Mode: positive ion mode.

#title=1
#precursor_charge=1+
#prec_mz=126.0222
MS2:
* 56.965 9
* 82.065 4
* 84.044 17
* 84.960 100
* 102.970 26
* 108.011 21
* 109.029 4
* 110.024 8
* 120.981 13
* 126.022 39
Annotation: Neutral losses: H2O to 108.011. The ion is C2H8NO3S+. Much of the strong signal is not assigned to this ion. It comes off at 0.8 min.

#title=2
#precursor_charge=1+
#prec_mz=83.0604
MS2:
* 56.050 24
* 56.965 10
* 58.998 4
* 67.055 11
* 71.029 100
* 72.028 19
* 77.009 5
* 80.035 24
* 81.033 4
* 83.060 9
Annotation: Neutral losses: HCN to 56.050. Best ion formula, uncertain: C4H7N2+. This scan alone may not settle the call. Much of the strong signal is not assigned to this ion. It comes off at 0.9 min.

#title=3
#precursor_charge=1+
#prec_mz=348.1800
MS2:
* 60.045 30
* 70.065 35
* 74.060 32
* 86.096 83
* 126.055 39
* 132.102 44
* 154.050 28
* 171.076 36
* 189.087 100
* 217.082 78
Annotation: Fragments with one fitting formula: 86.096 C5H12N+, 74.060 C3H8NO+, 70.065 C4H8N+. It comes off at 0.9 min.

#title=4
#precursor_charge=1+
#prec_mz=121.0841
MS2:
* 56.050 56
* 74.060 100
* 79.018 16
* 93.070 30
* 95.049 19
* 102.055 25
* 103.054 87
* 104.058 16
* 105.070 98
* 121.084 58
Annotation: The ion is C8H10N+. What was isolated is the M+1 isotope of that ion. It comes off at 0.9 min.

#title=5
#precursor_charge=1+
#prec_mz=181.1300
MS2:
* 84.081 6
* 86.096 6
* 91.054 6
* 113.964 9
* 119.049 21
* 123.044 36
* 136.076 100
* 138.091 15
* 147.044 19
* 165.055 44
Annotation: Fragments with one fitting formula: 86.096 C5H12N+, 84.081 C5H10N+. It comes off at 0.9 min.

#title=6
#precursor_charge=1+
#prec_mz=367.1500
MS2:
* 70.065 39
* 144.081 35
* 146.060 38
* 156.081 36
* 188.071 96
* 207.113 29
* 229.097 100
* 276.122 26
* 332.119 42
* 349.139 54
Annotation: Neutral losses: H2O to 349.139. Peaks explained: 349.139 C17H21N2O6+, 229.097 C13H13N2O2+, 188.071 C11H10NO2+, 156.081 C11H10N+, 146.060 C9H8NO+, 70.065 C4H8N+. [M+H]+ of C17H22N2O7; probably 1-beta-D-Glucopyranosyl-L-tryptophan, NC(Cc1cn(C2OC(CO)C(O)C(O)C2O)c2ccccc12)C(=O)O or a near isomer. It comes off at 0.9 min.
Candidates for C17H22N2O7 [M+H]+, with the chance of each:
- Tryptophan 2-C-mannoside, NC(Cc1c(C2OC(CO)C(O)C(O)C2O)[nH]c2ccccc12)C(=O)O, p=30%
- 1-beta-D-Glucopyranosyl-L-tryptophan, NC(Cc1cn(C2OC(CO)C(O)C(O)C2O)c2ccccc12)C(=O)O, p=22%
- O=C(O)C1Cc2c([nH]c3ccccc23)C(C(O)C(O)C(O)C(O)CO)N1, p=3%
- none of these, p=45%

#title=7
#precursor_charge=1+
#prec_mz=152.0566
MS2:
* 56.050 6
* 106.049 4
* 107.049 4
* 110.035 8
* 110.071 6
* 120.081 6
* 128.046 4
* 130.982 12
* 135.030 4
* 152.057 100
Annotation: Neutral losses: NH3 to 135.030. The ion is C5H6N5O+. It comes off at 0.9 min.

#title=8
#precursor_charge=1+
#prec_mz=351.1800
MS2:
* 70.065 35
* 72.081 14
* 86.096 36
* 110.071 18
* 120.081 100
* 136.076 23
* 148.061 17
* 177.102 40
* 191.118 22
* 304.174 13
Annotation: Fragments with one fitting formula: 120.081 C8H10N+, 86.096 C5H12N+, 70.065 C4H8N+. It comes off at 0.9 min.

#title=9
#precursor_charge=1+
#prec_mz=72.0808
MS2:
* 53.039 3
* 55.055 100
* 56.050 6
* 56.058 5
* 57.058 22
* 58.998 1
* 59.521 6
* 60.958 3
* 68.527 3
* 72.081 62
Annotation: Neutral losses: NH3 to 55.055. Main product ions: 56.050 C3H6N+, 55.055 C4H7+. The ion is C4H10N+. May be an in-source fragment. It comes off at 1.0 min.

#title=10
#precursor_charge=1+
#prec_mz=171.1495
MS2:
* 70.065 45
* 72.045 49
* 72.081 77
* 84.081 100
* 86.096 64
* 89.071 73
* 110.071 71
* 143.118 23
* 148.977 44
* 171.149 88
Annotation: Neutral losses: C2H4 to 143.118. Fragments: 89.071 C3H9N2O+, 86.096 C5H12N+, 84.081 C5H10N+, 72.081 C4H10N+. Likely formula C9H18N2O ([M+H]+, ion C9H19N2O+). It comes off at 1.0 min.

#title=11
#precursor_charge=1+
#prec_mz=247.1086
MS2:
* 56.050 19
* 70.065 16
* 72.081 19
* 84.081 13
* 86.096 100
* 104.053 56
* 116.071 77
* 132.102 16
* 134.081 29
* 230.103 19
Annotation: Main product ions: 134.081 C5H12NO3+, 116.071 C5H10NO2+, 104.053 C4H10NS+, 86.096 C5H12N+, 72.081 C4H10N+, 56.050 C3H6N+. [M+H]+ of C10H18N2O3S; a weak lead is Methionylproline, CSCCC(N)C(=O)N1CCCC1C(=O)O or something close to it. It comes off at 1.0 min.
Candidates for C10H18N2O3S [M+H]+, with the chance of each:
- Methionylproline, CSCCC(N)C(=O)N1CCCC1C(=O)O, p=70%
- none of these, p=30%

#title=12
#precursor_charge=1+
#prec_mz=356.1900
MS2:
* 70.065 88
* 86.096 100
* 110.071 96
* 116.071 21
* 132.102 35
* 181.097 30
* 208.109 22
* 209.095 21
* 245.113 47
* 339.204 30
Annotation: Fragments: 110.071 C5H8N3+, 86.096 C5H12N+. [M+H]+ of C15H25N5O5; a weak lead is CCC(C)C(NC(=O)C(N)Cc1cnc[nH]1)C(=O)NC(CO)C(=O)O or something close to it. It comes off at 1.0 min.

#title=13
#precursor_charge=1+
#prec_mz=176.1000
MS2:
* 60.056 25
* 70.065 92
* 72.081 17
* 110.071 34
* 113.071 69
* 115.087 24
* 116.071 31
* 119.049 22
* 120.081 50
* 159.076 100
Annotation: No confident match or formula. It comes off at 1.0 min.

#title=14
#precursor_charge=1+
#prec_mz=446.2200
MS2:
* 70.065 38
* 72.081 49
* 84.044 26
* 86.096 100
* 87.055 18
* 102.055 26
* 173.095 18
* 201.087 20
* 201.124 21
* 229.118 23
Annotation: Fragments with one fitting formula: 86.096 C5H12N+, 72.081 C4H10N+, 70.065 C4H8N+. It comes off at 1.0 min.

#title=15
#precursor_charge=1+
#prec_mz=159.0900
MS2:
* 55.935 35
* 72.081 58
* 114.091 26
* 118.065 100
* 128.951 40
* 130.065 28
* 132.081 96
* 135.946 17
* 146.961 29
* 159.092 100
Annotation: Main product ions: 132.081 C9H10N+, 130.065 C9H8N+, 118.065 C8H8N+. The ion is C10H11N2+. It comes off at 1.0 min.

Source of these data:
Organism or sample type: Mus musculus
Mass spectrometer: Q Exactive
Study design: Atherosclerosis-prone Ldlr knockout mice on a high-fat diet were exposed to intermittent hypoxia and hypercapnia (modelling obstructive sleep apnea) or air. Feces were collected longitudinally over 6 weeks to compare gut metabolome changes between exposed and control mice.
Treatment: intermittent hypoxia and hypercapnia
Material: feces
Health: obstructive sleep apnea model
Genotype: Ldlr knockout
Medium: high-fat diet
Method: RPLC positive mode Q Exactive
Time: age 16 weeks
Project: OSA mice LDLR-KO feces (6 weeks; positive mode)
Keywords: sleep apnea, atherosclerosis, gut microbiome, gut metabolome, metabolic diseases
